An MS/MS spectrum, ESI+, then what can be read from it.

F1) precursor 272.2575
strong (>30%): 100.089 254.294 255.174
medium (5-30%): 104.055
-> Ion formula C16H34NO2+; adduct and structure open. A better scan would help confirm this. Retention 334 s.

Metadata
Species: Homo sapiens
Instrument: LTQ Velos ETD
Method: LC-MS/MS lipidomics, positive mode
Material: blood plasma
Study: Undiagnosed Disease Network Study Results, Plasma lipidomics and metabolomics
